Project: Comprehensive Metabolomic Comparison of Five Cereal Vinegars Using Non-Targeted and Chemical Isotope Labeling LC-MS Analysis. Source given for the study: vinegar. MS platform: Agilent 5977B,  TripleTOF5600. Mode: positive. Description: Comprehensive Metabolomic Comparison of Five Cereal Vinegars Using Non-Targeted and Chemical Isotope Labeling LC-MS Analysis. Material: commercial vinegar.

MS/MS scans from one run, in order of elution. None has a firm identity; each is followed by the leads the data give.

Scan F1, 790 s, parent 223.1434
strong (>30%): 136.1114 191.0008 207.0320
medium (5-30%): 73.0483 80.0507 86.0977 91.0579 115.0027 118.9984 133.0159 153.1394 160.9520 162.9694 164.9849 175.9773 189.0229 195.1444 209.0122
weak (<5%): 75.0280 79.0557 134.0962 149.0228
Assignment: Low-mass fragments fit 153.1394 C9H17N2+. No formula scored well. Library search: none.

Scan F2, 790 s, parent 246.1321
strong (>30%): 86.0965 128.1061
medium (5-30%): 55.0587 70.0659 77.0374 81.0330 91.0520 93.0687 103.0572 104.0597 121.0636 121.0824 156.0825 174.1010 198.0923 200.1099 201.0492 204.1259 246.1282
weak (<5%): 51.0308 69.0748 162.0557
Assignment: Low-mass fragments fit 86.0965 C5H12N+, 70.0659 C4H8N+. Commonly read as 86.0965 (leucine or isoleucine immonium), though other structures fit. Tentative formulas, best first: C11H20NO5+ 0.18. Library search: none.

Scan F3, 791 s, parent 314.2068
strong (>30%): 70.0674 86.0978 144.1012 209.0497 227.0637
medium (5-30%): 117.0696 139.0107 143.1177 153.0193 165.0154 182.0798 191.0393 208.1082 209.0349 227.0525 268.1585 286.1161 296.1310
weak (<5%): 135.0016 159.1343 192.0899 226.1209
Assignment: Likely formula C15H27N3O4 ([M+H]+, ion C15H28N3O4+).

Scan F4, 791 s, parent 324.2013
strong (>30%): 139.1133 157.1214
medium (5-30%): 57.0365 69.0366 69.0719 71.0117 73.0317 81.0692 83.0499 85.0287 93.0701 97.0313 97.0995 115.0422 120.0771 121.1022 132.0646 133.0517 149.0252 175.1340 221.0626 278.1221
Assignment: Composition C14H30NO7+; not identified further. A better scan would help confirm this.
Annotated peaks: 175.1340 C9H19O3+ | 157.1214 C9H17O2+ | 121.1022 C9H13+ | 93.0701 C7H9+ | 85.0287 C4H5O2+ | 83.0499 C5H7O+ | 81.0692 C6H9+ | 71.0117 C3H3O2+

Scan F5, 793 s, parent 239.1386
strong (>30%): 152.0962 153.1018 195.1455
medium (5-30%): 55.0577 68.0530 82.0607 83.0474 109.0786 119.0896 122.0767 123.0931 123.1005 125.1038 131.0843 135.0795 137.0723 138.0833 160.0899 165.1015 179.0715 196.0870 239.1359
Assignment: No formula scored well. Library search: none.

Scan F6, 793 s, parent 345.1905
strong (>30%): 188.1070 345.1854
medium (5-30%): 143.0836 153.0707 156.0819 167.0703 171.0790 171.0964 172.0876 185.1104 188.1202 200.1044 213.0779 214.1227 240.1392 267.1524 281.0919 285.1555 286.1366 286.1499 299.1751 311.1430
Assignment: No formula scored well. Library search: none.

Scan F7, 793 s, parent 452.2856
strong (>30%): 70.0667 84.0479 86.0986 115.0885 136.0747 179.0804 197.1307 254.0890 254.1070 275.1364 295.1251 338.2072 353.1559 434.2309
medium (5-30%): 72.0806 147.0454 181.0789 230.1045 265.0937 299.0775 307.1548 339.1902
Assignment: Low-mass fragments fit 72.0806 C4H10N+. No formula scored well. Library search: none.

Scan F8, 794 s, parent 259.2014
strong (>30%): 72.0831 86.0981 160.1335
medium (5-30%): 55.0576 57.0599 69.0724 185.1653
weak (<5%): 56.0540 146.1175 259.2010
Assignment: Composition C13H27N2O3+; not identified further. Possibly formed in the source. Some main peaks are unassigned, so the spectrum may be mixed.

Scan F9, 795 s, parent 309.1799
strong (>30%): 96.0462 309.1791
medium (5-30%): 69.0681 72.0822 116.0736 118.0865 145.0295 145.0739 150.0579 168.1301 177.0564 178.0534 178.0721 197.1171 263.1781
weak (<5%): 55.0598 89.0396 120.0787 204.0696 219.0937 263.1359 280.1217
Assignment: Low-mass fragments fit 118.0865 C5H12NO2+, 89.0396 C7H5+. No formula scored well. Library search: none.

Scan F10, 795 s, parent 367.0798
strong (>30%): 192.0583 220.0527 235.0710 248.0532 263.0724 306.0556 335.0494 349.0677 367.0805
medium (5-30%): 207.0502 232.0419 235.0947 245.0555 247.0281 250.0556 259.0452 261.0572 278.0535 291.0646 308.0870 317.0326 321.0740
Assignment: Tentative composition C20H15O7+.

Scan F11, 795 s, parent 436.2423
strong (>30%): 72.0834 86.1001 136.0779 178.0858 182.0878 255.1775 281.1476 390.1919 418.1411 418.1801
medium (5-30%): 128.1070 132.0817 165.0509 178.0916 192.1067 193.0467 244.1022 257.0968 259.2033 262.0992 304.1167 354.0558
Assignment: Low-mass fragments fit 132.0817 C9H10N+. No formula scored well. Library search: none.

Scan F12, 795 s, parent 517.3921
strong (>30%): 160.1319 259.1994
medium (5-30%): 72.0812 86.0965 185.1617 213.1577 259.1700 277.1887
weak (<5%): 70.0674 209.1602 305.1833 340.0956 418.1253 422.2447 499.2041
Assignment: Composition C26H53N4O6+; not identified further.
Annotated peaks: 259.1700 C17H23O2+ | 86.0965 C5H12N+ | 72.0812 C4H10N+

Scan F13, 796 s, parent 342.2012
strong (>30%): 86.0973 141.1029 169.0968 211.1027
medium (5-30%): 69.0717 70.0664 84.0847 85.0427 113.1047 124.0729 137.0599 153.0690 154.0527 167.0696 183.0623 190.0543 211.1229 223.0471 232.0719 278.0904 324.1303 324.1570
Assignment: Tentative composition C16H28N3O5+. The call may need more than this one scan.

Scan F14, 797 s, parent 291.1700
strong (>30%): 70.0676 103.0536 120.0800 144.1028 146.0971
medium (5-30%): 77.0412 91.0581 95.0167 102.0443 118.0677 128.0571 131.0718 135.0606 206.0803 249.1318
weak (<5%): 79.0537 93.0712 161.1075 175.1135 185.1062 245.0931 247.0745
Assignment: Low-mass fragments fit 146.0971 C10H12N+, 144.1028 C7H14NO2+. No formula scored well. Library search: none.

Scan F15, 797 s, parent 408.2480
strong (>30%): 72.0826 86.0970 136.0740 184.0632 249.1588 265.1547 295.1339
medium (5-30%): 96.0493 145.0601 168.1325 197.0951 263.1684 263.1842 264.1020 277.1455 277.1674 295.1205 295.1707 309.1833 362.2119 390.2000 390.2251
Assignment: Low-mass fragments fit 145.0601 C5H9N2O3+, 86.0970 C5H12N+. Commonly read as 86.0970 (leucine or isoleucine immonium), though other structures fit. No formula scored well. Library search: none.

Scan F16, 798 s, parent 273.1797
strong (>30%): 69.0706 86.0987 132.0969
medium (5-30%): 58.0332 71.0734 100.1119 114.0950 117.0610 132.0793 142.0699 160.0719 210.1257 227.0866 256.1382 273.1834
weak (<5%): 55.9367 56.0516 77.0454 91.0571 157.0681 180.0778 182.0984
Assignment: Tentative composition C13H25N2O4+. The call may need more than this one scan. Some main peaks are unassigned, so the spectrum may be mixed.

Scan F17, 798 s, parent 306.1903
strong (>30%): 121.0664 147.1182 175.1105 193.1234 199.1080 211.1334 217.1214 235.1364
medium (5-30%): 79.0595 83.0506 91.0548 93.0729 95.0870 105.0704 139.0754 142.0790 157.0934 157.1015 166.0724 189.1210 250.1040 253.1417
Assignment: Tentative composition C14H28NO6+. A better scan would help confirm this.

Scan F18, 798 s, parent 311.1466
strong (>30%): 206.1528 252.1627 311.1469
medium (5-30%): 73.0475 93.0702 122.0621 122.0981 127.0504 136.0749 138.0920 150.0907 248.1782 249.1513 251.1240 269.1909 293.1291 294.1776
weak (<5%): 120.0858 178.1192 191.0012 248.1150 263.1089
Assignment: Composition C14H24NaO6+; not identified further. Another ion of the same compound would help confirm this.

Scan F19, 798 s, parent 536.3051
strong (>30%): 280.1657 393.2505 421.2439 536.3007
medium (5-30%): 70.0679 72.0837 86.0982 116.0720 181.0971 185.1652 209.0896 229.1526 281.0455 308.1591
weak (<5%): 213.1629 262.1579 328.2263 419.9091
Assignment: Likely formula C26H41N5O7 ([M+H]+, ion C26H42N5O7+).
Structure candidates for C26H41N5O7 [M+H]+, most likely first: CCC(C)C(NC(=O)C(NC(=O)C1CCCN1C(=O)C1CCC(=O)N1)C(C)C)C(=O)N1CCCC1C(=O)O (in silico): 11% | not listed: 89%
Annotated peaks: 421.2439 C21H33N4O5+ | 393.2505 C20H33N4O4+ | 308.1591 C15H22N3O4+ | 280.1657 C14H22N3O3+ | 185.1652 C10H21N2O+ | 181.0971 C9H13N2O2+

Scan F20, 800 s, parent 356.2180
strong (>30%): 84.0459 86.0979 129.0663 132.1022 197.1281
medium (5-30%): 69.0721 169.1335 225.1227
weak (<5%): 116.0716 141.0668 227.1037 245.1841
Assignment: Composition C17H30N3O5+; not identified further.
Annotated peaks: 225.1227 C11H17N2O3+ | 197.1281 C10H17N2O2+ | 169.1335 C9H17N2O+ | 132.1022 C6H14NO2+ | 129.0663 C5H9N2O2+

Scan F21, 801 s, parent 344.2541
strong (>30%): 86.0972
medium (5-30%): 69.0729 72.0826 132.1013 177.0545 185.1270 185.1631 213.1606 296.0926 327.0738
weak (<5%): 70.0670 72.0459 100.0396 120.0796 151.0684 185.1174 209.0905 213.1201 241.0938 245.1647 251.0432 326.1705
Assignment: Tentative composition C17H34N3O4+.
Annotated peaks: 213.1606 C11H21N2O2+ | 185.1174 C10H17O3+ | 177.0545 C10H9O3+ | 132.1013 C6H14NO2+ | 86.0972 C5H12N+

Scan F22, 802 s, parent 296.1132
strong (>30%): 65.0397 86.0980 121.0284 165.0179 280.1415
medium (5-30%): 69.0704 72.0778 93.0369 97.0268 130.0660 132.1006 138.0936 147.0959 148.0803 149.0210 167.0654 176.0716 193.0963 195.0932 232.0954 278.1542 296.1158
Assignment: Likely formula C14H17NO6 ([M+H]+, ion C14H18NO6+).
Annotated peaks: 296.1158 C14H18NO6+ (precursor) | 232.0954 C13H14NO3+ (loss of CH2O2 + H2O) | 176.0716 C10H10NO2+ | 165.0179 C8H5O4+ | 130.0660 C9H8N+ | 121.0284 C7H5O2+ | 69.0704 C5H9+ | 65.0397 C5H5+
